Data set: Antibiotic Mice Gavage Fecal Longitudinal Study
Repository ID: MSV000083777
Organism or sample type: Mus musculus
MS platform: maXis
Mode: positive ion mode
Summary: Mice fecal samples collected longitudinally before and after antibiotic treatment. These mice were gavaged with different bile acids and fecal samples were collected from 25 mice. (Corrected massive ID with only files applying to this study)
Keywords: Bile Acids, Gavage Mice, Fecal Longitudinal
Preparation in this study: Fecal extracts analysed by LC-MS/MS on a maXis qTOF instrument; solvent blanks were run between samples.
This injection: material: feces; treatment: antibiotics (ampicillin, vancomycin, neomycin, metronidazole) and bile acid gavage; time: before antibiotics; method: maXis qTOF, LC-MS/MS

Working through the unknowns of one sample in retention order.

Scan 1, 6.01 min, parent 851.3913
> 110.0705 ... 3
> 119.0850 ... 11 = C9H11+
> 120.0849 ... 5
> 147.1126 ... 4
> 191.0448 ... 3
> 199.1849 ... 4
> 208.0594 ... 3
> 220.0977 ... 4
> 229.1544 ... 5
> 299.1325 ... 4
> 300.1978 ... 3
> 315.1610 ... 3
> 415.2080 ... 4 = C22H32NaO6+
> 416.2180 ... 8
> 437.1910 ... 100
> 438.1941 ... 31
> 439.1527 ... 3
> 439.1964 ... 10
> 439.2548 ... 4 = C20H39O10+
> 480.2474 ... 4
> 481.2402 ... 3
> 491.2726 ... 3
Result: Ion formula probably C48H60NaO12+. This scan alone may not settle the call.

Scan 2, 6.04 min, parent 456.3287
> 85.0274 ... 100 = C4H5O2+
> 86.0308 ... 8
> 95.0832 ... 22
> 97.0659 ... 11
> 105.0690 ... 16 = C8H9+
> 107.0820 ... 13
> 119.0800 ... 8
> 121.1005 ... 27 = C9H13+
> 131.0877 ... 10
> 135.1171 ... 29 = C10H15+
> 144.1000 ... 30
> 147.1176 ... 23 = C11H15+
> 149.1345 ... 11
> 161.0967 ... 9 = C11H13O+
> 161.1340 ... 8
> 199.1447 ... 10
> 241.1949 ... 10 = C18H25+
> 249.2158 ... 9
> 259.2083 ... 13
> 277.2179 ... 41
> 361.2380 ... 10 = C22H33O4+ (loss of C3H13NO2)
> 456.3267 ... 48 = precursor
Result: Ion formula probably C25H46NO6+. This scan alone may not settle the call.

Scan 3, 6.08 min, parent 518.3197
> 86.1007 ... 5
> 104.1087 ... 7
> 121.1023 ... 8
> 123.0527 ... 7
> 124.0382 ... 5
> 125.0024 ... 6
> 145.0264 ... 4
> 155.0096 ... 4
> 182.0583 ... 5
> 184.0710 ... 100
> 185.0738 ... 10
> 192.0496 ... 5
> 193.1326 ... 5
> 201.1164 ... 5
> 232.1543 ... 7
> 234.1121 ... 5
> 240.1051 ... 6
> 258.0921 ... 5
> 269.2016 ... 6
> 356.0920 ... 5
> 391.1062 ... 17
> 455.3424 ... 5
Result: The ion is C26H49NO7P+. This scan alone may not settle the call.

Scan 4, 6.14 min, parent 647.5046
> 95.0839 ... 4
> 109.1012 ... 5 = C8H13+
> 119.0835 ... 4
> 121.0997 ... 4
> 123.1147 ... 3
> 145.1010 ... 4
> 151.1441 ... 3
> 161.1321 ... 5 = C12H17+
> 163.1417 ... 4
> 191.1385 ... 4
> 223.1732 ... 3
> 243.2083 ... 13
> 261.2168 ... 17
> 262.2215 ... 5
> 279.1885 ... 5
> 279.2298 ... 100 = C18H31O2+
> 280.2329 ... 13
> 297.2386 ... 15
> 298.2436 ... 4
> 335.2168 ... 16
Result: Ion formula probably C36H71O9+. This scan alone may not settle the call.
Candidates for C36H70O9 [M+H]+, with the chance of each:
0.11 O=C(O)CCCCCCCC(O)C(O)CCCCCCCCOC(=O)CCCCCCCC(O)C(O)CCCCCCCCO
0.89 other

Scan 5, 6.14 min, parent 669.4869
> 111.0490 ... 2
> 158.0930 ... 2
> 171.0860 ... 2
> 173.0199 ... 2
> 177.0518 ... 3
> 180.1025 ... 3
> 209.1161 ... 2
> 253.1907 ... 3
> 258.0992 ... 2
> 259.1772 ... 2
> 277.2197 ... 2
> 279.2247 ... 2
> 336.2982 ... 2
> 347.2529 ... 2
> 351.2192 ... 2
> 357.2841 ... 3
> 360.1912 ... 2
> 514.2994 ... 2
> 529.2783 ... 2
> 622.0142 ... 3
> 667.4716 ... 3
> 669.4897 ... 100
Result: Ion formula probably C36H70NaO9+. Another ion of the same compound would help confirm this.

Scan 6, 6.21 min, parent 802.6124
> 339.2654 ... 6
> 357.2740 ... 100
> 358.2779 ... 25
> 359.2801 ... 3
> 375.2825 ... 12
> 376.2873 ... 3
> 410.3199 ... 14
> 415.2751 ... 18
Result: Ion formula probably C48H84NO8+. Another ion of the same compound would help confirm this. Much of the strong signal is not assigned to this ion.

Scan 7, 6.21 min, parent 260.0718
> 130.0657 ... 27 = C9H8N+ (loss of C5H6O2S)
> 131.0724 ... 8
> 142.0644 ... 8 = C10H8N+ (loss of C4H6O2S)
> 144.0805 ... 9 = C10H10N+ (loss of C4H4O2S)
> 149.0327 ... 8
> 158.0601 ... 16 = C10H8NO+ (loss of C4H6OS)
> 159.0650 ... 19
> 170.0608 ... 14 = C11H8NO+ (loss of C3H6OS)
> 172.0746 ... 14 = C11H10NO+ (loss of C3H4OS)
> 174.0356 ... 24
> 175.0442 ... 36 = C10H9NS+•
> 200.0708 ... 19 = C12H10NO2+ (loss of C2H4S)
> 202.0319 ... 12 = C11H8NOS+ (loss of C3H6O)
> 203.0397 ... 72 = C11H9NOS+•
> 204.0438 ... 11
> 205.0361 ... 7
> 212.0691 ... 14 = C13H10NO2+ (loss of CH4S)
> 216.0469 ... 96 = C12H10NOS+ (loss of C2H4O)
> 217.0497 ... 15
> 230.0257 ... 45 = C12H8NO2S+ (loss of C2H6)
> 245.0485 ... 100
> 246.0544 ... 14
Result: Ion C14H14NO2S+, likely [M+H]+ of C14H13NO2S; structure open.

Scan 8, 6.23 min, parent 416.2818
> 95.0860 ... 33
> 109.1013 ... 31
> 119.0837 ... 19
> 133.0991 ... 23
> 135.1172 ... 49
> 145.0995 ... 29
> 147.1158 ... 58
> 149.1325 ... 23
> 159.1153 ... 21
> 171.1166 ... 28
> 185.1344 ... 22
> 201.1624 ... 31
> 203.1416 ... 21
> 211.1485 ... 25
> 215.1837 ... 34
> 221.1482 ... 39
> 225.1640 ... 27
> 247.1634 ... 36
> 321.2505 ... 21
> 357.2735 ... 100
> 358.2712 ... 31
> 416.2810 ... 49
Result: Low-mass fragments fit 171.1166 C13H15+, 149.1325 C11H17+, 135.1172 C10H15+, 109.1013 C8H13+, 95.0860 C7H11+. No confident formula. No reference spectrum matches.

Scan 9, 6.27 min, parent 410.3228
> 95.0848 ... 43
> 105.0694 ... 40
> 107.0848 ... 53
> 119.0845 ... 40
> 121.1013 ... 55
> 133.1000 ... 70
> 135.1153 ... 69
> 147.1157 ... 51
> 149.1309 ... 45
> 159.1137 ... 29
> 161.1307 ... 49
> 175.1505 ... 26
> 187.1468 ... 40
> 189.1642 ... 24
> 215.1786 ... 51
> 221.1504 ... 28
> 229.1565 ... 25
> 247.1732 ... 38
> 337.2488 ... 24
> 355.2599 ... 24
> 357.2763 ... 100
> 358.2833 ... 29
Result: The ion is C24H44NO4+.

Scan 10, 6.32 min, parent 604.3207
> 147.0614 ... 3
> 214.0455 ... 100
> 215.0512 ... 8
> 230.0457 ... 5 = C12H8NO4+
> 413.2677 ... 24
> 414.2693 ... 6
> 604.3264 ... 25 = precursor
Result: Ion formula probably C34H47NNaO7+.
Candidates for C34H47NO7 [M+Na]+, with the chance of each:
0.23 CC(CCC(=O)O)C1CCC2C3C(O)CC4CC(OC(=O)CC5C(=O)Nc6ccccc65)CCC4(C)C3CC(O)C12C (in silico)
0.77 other

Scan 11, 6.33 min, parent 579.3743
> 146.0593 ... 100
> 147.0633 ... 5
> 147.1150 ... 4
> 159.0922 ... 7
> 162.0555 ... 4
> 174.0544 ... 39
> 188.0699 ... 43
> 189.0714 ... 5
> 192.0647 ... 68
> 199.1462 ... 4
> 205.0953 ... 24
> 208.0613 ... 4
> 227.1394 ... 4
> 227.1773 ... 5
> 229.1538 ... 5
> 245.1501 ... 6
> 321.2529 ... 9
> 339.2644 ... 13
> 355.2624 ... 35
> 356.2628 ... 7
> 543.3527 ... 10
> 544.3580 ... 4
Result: No confident formula. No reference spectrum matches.

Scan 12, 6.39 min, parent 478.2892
> 79.0563 ... 8
> 95.0864 ... 13 = C7H11+
> 97.0643 ... 7 = C6H9O+
> 98.9838 ... 6 = H4O4P+
> 104.1060 ... 14 = C5H14NO+
> 107.0855 ... 8 = C8H11+
> 121.0979 ... 11
> 123.1140 ... 7
> 146.0605 ... 8 = C9H8NO+
> 147.1153 ... 6
> 149.0958 ... 6 = C10H13O+
> 151.1408 ... 7
> 184.0746 ... 12 = C12H10NO+
> 191.0656 ... 7
> 199.1458 ... 7
> 218.1132 ... 6
> 251.0294 ... 7
> 291.2323 ... 6 = C19H31O2+ (loss of C4H14NO5P)
> 306.2760 ... 37
> 308.2892 ... 56
> 337.2730 ... 100 = C21H37O3+ (loss of C2H8NO4P)
> 338.2722 ... 27
Result: The ion is C23H45NO7P+. This scan alone may not settle the call.

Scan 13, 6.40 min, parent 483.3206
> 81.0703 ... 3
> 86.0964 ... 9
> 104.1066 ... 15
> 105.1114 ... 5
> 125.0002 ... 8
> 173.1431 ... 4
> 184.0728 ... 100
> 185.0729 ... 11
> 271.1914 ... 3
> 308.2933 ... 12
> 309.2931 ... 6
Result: Low-mass fragments fit 104.1066 C5H14NO+, 86.0964 C5H12N+. No confident formula. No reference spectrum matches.

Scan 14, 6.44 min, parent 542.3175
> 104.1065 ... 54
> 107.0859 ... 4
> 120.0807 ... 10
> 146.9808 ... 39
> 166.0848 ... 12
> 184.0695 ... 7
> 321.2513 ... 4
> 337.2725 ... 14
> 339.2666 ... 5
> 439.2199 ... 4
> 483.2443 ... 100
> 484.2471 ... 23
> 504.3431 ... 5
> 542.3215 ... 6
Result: The ion is C26H50NNaO7P+.

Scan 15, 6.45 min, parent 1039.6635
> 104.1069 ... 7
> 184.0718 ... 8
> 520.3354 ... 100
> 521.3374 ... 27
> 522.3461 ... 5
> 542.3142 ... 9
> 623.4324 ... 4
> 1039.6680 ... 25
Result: Ion formula probably C52H101N2O14P2+. Another ion of the same compound would help confirm this. Much of the strong signal is not assigned to this ion.

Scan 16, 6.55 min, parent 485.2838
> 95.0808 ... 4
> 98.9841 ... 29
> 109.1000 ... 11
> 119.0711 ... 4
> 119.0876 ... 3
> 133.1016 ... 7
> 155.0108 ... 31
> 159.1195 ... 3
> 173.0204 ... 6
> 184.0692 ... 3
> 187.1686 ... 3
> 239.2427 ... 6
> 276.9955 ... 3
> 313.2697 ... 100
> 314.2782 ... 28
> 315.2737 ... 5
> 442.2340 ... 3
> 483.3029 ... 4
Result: The ion is C22H46O9P+. This scan alone may not settle the call.

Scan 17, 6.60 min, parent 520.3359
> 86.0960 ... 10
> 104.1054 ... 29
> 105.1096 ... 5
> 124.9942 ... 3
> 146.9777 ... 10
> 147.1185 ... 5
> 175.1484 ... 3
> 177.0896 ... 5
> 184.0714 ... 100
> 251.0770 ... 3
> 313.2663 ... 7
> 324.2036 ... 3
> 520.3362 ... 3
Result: The ion is C26H51NO7P+. This scan alone may not settle the call.

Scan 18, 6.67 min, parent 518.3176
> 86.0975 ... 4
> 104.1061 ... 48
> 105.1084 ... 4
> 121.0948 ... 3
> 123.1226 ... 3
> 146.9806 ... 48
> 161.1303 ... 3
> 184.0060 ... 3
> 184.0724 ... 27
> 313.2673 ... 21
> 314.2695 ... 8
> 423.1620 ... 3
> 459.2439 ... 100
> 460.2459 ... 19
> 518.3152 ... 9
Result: Ion formula probably C24H50NNaO7P+. This scan alone may not settle the call.

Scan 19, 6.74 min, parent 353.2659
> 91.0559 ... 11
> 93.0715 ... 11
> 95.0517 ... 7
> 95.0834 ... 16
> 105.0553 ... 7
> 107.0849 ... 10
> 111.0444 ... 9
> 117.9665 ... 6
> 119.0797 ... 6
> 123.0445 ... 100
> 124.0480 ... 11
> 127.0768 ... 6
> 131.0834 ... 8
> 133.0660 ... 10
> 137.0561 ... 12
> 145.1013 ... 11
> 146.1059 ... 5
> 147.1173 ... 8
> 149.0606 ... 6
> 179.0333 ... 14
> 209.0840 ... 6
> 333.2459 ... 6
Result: Low-mass fragments fit 147.1173 C11H15+, 145.1013 C11H13+, 123.0445 C7H7O2+, 111.0444 C6H7O2+, 107.0849 C8H11+, 105.0553 C4H9O3+. No confident formula. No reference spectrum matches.

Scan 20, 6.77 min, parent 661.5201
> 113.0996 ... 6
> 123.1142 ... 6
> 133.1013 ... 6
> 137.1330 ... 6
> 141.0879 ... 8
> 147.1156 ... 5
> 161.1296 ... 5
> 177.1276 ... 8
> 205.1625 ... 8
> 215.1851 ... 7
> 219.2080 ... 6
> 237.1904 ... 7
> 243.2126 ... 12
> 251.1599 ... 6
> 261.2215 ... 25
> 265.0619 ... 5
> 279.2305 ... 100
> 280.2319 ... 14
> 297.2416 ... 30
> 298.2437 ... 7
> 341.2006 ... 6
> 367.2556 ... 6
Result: Low-mass fragments fit 137.1330 C10H17+, 133.1013 C10H13+. No confident formula. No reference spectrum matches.

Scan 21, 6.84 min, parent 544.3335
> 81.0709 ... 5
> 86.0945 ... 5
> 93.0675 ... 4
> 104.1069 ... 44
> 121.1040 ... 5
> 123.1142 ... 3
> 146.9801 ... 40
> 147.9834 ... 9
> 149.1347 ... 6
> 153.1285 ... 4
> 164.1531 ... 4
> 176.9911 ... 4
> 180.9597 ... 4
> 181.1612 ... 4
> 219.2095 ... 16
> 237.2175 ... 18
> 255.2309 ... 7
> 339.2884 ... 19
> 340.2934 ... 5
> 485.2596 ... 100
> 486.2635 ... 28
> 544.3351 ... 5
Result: Ion formula probably C26H52NNaO7P+.

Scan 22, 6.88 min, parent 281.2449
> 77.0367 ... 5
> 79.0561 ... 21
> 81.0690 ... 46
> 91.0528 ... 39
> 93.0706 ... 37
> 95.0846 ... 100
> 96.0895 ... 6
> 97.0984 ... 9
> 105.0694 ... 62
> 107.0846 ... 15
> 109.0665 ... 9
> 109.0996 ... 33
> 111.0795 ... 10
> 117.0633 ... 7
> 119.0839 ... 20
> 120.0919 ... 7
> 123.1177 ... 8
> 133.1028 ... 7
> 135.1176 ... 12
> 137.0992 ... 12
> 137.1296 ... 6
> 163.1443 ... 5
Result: Low-mass fragments fit 107.0846 C8H11+, 95.0846 C7H11+, 81.0690 C6H9+. No confident formula. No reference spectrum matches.
